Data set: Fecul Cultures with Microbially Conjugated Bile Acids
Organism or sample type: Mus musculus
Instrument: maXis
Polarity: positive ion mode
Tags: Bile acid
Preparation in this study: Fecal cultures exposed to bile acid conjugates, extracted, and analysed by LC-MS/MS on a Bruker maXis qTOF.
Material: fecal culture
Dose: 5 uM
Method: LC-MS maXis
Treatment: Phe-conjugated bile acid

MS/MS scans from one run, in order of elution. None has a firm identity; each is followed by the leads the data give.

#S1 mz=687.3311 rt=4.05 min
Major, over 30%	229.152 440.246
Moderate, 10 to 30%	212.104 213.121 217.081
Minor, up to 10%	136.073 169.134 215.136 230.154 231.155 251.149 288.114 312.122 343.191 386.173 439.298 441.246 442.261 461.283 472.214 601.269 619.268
Tentative formulas, best first: C32H51N2O14+, score 0.10.

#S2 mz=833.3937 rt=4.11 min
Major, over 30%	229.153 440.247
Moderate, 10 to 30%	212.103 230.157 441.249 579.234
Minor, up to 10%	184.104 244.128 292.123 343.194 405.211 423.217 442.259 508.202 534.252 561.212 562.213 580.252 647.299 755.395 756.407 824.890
Tentative composition C43H55N6O11+. The selected precursor is its M+2 isotope peak. Confidence 0.71.

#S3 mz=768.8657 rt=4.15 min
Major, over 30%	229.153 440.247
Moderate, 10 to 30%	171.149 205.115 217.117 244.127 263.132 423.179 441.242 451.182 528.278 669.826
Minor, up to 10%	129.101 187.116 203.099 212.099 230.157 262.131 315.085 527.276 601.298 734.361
Fragments with one fitting formula: 171.149 C9H19N2O+.

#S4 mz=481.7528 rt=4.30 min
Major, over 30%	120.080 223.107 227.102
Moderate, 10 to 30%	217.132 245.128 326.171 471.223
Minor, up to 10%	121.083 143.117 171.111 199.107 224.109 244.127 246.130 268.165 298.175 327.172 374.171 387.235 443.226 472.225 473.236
Fragments with one fitting formula: 143.117 C7H15N2O+, 120.080 C8H10N+. Often a marker: 120.080 (phenylalanine immonium); isomers are possible.

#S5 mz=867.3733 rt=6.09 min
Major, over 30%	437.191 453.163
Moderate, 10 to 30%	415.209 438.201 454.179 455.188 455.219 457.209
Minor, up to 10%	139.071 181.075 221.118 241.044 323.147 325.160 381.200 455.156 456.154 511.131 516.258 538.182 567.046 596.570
Peaks explained: 381.200 C22H30NaO4+, 323.147 C17H23O6+, 241.044 C12H10NaO4+. Tentative composition C44H60NaO16+. Confidence 0.51.

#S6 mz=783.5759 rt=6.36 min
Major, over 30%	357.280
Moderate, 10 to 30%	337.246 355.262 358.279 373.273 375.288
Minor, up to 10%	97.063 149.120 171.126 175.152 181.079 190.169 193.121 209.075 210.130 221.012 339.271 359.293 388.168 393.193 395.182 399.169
Ion formula C48H79O8+; adduct and structure open.

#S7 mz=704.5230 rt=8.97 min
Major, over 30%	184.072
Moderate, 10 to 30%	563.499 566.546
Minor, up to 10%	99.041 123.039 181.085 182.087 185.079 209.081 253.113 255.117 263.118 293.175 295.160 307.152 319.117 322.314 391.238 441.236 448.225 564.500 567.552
Losses from the precursor: C2H8NO4P to 563.499. Tentative composition C38H75NO8P+. Confidence 0.87.
